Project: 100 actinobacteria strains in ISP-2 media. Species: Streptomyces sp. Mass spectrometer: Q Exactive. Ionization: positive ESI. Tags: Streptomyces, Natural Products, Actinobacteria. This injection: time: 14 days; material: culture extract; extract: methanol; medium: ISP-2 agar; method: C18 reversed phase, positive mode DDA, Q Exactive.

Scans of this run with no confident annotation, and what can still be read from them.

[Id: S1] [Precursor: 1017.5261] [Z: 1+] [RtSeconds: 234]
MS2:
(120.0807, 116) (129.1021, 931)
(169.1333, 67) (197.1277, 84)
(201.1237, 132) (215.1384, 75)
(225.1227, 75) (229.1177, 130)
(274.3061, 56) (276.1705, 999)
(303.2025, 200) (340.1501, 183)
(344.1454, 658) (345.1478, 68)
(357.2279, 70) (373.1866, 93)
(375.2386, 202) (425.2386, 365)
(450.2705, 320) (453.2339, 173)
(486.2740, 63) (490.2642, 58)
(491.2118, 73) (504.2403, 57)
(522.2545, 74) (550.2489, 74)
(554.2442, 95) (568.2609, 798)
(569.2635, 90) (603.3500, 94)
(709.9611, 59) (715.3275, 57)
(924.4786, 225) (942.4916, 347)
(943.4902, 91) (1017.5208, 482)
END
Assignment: Mass differences fit C2H5NO2 to 942.4916. Small ions: 120.0807 C8H10N+.

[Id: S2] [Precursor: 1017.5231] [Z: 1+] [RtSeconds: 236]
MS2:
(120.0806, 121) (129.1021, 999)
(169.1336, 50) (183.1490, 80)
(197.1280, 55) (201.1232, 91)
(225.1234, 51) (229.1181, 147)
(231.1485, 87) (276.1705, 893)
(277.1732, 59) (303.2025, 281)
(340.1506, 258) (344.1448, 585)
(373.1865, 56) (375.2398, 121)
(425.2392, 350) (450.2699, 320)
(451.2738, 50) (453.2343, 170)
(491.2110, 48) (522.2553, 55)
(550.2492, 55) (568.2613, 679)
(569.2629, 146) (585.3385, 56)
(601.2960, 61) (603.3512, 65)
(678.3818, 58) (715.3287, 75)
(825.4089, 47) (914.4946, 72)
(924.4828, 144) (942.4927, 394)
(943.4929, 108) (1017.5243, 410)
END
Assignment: Mass differences fit C2H5NO2 to 942.4927. Small ions: 120.0806 C8H10N+.

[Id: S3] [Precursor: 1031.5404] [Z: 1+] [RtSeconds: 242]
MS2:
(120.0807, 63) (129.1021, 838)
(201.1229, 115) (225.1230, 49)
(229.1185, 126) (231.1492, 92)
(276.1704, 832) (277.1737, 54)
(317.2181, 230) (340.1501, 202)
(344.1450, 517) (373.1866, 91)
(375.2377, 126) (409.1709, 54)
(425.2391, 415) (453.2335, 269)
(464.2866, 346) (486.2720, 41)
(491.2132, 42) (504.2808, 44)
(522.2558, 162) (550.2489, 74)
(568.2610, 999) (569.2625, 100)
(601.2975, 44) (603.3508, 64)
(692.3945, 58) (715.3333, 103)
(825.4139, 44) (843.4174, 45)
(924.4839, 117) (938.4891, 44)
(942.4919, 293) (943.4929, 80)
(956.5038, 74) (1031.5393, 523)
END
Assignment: Ion C48H75N10O15+, likely [M+H]+ of C48H74N10O15; structure open. Estimated probability 0.72.
Peaks: 120.0807 C8H10N+; 129.1021 C6H13N2O+; 201.1229 C9H17N2O3+; 225.1230 C11H17N2O3+; 231.1492 C14H19N2O+; 276.1704 C15H22N3O2+; 924.4839 C45H66N9O12+; 938.4891 C47H68N7O13+; 942.4919 C45H68N9O13+; 956.5038 C46H70N9O13+; 1031.5393 C48H75N10O15+ precursor

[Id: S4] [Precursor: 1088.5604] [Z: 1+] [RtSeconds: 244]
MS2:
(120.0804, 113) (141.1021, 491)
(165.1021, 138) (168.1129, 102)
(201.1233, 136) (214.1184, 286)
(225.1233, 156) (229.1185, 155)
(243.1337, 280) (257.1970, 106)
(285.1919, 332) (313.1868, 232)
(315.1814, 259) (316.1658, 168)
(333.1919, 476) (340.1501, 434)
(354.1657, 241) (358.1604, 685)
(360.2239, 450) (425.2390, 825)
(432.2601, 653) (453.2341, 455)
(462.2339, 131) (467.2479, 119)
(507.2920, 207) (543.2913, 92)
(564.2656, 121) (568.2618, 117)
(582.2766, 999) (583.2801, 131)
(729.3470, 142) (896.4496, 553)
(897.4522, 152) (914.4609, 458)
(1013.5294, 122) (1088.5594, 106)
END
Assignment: Mass differences fit C2H5NO2 to 1013.5294. Small ions: 168.1129 C8H14N3O+, 120.0804 C8H10N+.

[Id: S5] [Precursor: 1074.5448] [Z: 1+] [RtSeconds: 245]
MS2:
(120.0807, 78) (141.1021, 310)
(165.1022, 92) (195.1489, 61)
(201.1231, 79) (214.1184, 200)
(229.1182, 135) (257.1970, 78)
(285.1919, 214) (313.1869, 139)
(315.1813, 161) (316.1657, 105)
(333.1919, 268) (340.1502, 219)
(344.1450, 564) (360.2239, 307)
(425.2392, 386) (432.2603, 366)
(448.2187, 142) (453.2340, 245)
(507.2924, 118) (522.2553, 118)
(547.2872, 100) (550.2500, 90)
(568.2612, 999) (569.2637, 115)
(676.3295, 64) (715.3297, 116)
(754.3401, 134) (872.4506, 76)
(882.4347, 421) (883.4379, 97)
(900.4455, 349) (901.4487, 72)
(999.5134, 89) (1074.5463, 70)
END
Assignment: Small ions: 120.0807 C8H10N+.

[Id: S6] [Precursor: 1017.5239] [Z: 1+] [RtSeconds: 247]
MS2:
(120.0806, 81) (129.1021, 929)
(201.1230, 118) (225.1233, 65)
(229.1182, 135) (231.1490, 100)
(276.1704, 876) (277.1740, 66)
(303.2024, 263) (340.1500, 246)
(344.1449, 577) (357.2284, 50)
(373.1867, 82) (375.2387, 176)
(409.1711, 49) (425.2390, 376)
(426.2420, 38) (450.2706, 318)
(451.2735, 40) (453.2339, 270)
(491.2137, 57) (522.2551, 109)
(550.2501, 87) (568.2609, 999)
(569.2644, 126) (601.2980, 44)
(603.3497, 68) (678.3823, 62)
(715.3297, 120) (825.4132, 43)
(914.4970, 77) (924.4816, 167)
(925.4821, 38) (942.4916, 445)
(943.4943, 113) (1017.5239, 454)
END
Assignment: Mass differences fit C2H5NO2 to 942.4916. Small ions: 120.0806 C8H10N+.

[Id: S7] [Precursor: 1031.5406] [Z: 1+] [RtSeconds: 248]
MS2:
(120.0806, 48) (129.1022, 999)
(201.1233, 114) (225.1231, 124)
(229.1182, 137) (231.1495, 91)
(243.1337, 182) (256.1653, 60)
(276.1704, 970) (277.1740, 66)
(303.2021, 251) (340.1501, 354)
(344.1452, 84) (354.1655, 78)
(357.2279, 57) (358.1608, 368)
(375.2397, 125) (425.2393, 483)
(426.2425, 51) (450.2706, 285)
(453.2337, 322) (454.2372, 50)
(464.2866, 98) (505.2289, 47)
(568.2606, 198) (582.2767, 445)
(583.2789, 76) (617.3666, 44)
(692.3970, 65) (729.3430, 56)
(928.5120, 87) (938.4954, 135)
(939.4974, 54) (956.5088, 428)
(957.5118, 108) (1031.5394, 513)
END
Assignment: Ion formula probably C48H75N10O15+. Estimated probability 0.78.
Peaks: 120.0806 C8H10N+; 129.1022 C6H13N2O+; 201.1233 C9H17N2O3+; 225.1231 C11H17N2O3+; 229.1182 C10H17N2O4+; 231.1495 C14H19N2O+; 243.1337 C11H19N2O4+; 256.1653 C12H22N3O3+; 276.1704 C15H22N3O2+; 303.2021 C13H27N4O4+; 928.5120 C45H70N9O12+; 956.5088 C46H70N9O13+; 1031.5394 C48H75N10O15+ precursor

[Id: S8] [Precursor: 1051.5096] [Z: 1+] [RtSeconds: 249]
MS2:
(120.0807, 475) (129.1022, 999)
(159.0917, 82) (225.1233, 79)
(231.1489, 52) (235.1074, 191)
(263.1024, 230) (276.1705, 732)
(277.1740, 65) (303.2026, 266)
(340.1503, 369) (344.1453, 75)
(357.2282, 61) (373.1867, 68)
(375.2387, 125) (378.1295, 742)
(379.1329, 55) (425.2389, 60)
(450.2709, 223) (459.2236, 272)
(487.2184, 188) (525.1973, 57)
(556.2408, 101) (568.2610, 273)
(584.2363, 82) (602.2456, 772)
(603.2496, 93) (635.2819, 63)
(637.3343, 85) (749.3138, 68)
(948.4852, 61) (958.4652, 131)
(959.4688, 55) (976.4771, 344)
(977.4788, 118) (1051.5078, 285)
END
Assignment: Ion C50H71N10O15+, likely [M+H]+ of C50H70N10O15; structure open. Estimated probability 0.85.
Peaks: 120.0807 C8H10N+; 129.1022 C6H13N2O+; 159.0917 C10H11N2+; 225.1233 C11H17N2O3+; 231.1489 C14H19N2O+; 235.1074 C12H15N2O3+; 263.1024 C13H15N2O4+; 276.1705 C15H22N3O2+; 948.4852 C47H66N9O12+; 958.4652 C48H64N9O12+; 976.4771 C48H66N9O13+; 1051.5078 C50H71N10O15+ precursor

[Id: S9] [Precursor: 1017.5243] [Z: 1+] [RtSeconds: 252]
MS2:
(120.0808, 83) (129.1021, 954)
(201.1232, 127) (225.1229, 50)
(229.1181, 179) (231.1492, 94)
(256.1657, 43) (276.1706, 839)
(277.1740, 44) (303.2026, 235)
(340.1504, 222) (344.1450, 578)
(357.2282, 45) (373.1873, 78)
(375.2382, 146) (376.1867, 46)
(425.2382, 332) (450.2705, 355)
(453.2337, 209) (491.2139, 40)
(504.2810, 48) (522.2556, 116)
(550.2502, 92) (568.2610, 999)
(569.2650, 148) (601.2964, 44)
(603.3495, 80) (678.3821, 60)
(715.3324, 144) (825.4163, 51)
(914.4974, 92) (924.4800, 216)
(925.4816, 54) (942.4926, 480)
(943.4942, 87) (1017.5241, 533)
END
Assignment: Mass differences fit C2H5NO2 to 942.4926. Small ions: 120.0808 C8H10N+.

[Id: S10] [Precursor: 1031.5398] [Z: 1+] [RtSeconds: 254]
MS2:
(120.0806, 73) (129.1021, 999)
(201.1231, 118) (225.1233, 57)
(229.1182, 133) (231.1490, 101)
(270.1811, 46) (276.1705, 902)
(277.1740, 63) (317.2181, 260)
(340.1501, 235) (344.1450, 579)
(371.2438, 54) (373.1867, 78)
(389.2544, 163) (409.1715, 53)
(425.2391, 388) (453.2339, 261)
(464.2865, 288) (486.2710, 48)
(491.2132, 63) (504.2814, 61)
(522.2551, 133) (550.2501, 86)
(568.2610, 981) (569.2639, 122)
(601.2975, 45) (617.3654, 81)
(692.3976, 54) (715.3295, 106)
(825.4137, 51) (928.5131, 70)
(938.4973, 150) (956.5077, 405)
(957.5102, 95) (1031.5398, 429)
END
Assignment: Ion C48H75N10O15+, likely [M+H]+ of C48H74N10O15; structure open. Estimated probability 0.73.
Peaks: 120.0806 C8H10N+; 129.1021 C6H13N2O+; 201.1231 C9H17N2O3+; 225.1233 C11H17N2O3+; 229.1182 C10H17N2O4+; 231.1490 C14H19N2O+; 270.1811 C13H24N3O3+; 276.1705 C15H22N3O2+; 928.5131 C45H70N9O12+; 938.4973 C46H68N9O12+; 956.5077 C46H70N9O13+; 1031.5398 C48H75N10O15+ precursor

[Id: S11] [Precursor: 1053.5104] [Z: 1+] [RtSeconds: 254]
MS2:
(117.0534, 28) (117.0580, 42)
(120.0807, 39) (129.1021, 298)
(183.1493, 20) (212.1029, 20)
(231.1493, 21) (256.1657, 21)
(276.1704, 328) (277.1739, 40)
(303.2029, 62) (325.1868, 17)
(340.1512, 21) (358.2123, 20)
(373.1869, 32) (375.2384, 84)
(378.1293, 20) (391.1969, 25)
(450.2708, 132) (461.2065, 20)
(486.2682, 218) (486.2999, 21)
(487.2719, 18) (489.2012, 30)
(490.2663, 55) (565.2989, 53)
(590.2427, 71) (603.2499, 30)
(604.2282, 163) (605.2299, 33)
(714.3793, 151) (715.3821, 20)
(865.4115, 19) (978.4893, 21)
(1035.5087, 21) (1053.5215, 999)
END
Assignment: Ion formula probably C50H71N10O15+. The selected precursor is its M+2 isotope peak. Estimated probability 0.73.

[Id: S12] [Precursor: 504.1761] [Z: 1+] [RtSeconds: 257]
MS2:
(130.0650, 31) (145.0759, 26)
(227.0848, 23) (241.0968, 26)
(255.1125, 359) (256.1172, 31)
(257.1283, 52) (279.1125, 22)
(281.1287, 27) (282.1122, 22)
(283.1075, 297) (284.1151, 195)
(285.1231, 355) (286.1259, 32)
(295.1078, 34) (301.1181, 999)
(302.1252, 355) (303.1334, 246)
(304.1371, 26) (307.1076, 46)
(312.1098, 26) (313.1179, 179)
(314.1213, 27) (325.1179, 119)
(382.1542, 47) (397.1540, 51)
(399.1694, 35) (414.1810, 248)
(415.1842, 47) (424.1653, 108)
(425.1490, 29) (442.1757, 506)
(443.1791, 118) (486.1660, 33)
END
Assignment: Ion C27H26N3O7+, likely [M+H]+ of C27H25N3O7; structure open. Estimated probability 0.76.
Peaks: 255.1125 C15H15N2O2+; 257.1283 C15H17N2O2+; 283.1075 C16H15N2O3+; 284.1151 C16H16N2O3+•; 285.1231 C16H17N2O3+; 301.1181 C16H17N2O4+; 302.1252 C16H18N2O4+•; 303.1334 C16H19N2O4+; 307.1076 C18H15N2O3+; 313.1179 C17H17N2O4+; 325.1179 C18H17N2O4+; 382.1542 C24H20N3O2+; 397.1540 C25H21N2O3+; 414.1810 C25H24N3O3+; 424.1653 C26H22N3O3+; 442.1757 C26H24N3O4+

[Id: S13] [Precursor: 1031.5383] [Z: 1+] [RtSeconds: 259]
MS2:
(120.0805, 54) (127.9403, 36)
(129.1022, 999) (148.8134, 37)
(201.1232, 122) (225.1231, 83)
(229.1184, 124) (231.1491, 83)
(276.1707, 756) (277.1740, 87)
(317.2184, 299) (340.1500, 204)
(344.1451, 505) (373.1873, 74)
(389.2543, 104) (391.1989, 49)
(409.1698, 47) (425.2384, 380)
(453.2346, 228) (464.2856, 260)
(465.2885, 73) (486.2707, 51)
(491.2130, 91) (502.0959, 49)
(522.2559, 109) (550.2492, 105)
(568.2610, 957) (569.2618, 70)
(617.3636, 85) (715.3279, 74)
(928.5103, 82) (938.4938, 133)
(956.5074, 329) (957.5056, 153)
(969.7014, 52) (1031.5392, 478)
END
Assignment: Ion C48H75N10O15+, likely [M+H]+ of C48H74N10O15; structure open. Estimated probability 0.73.
Peaks: 120.0805 C8H10N+; 129.1022 C6H13N2O+; 201.1232 C9H17N2O3+; 225.1231 C11H17N2O3+; 231.1491 C14H19N2O+; 276.1707 C15H22N3O2+; 956.5074 C46H70N9O13+; 957.5056 C45H69N10O13+; 1031.5392 C48H75N10O15+ precursor

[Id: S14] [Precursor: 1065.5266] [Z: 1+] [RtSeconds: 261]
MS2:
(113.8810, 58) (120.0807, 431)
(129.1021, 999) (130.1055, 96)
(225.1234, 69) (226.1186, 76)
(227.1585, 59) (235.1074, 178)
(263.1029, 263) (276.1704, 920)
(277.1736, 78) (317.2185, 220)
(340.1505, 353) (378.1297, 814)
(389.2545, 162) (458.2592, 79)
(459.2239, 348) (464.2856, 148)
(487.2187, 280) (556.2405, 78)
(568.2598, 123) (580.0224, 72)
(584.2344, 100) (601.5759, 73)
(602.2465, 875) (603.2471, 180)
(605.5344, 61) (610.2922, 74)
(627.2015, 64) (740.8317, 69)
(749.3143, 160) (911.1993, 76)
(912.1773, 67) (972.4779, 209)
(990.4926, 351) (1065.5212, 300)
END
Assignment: Mass differences fit C2H5NO2 to 990.4926. Small ions: 120.0807 C8H10N+. Commonly read as 120.0807 (phenylalanine immonium), though other structures fit.

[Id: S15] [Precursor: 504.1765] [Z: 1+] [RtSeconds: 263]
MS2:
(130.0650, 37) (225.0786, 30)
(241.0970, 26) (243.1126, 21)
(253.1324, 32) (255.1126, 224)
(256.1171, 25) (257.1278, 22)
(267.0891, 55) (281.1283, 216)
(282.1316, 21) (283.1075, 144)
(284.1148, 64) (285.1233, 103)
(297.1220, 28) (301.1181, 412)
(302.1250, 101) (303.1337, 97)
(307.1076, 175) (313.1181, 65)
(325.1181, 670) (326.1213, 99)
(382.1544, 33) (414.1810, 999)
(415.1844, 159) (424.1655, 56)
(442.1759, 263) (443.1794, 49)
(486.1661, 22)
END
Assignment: Ion C27H26N3O7+, likely [M+H]+ of C27H25N3O7; structure open. Estimated probability 0.81.
Peaks: 255.1126 C15H15N2O2+; 281.1283 C17H17N2O2+; 283.1075 C16H15N2O3+; 285.1233 C16H17N2O3+; 301.1181 C16H17N2O4+; 303.1337 C16H19N2O4+; 307.1076 C18H15N2O3+; 313.1181 C17H17N2O4+; 325.1181 C18H17N2O4+; 414.1810 C25H24N3O3+; 424.1655 C26H22N3O3+; 442.1759 C26H24N3O4+

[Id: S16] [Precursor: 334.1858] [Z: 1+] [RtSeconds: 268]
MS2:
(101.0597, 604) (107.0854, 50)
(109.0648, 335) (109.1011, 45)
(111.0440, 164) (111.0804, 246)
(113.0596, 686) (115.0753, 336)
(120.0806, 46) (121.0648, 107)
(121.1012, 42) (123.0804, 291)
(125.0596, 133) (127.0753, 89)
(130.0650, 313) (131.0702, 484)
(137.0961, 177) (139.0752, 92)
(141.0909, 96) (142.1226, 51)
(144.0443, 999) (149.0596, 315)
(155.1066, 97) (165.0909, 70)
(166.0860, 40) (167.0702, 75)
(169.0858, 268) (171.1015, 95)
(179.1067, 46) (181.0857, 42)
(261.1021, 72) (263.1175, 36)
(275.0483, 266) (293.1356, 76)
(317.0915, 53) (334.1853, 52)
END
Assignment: Ion formula probably C15H28NO7+. This scan alone may not settle the call. Estimated probability 0.84.
Peaks: 101.0597 C5H9O2+; 107.0854 C8H11+; 109.0648 C7H9O+; 109.1011 C8H13+; 111.0440 C6H7O2+; 111.0804 C7H11O+; 113.0596 C6H9O2+; 115.0753 C6H11O2+; 121.0648 C8H9O+; 121.1012 C9H13+; 123.0804 C8H11O+; 125.0596 C7H9O2+; 127.0753 C7H11O2+; 131.0702 C6H11O3+; 137.0961 C9H13O+; 139.0752 C8H11O2+; 141.0909 C8H13O2+; 149.0596 C9H9O2+; 155.1066 C9H15O2+; 165.0909 C10H13O2+; 167.0702 C9H11O3+; 169.0858 C9H13O3+; 171.1015 C9H15O3+; 179.1067 C11H15O2+; 181.0857 C10H13O3+; 334.1853 C15H28NO7+ precursor
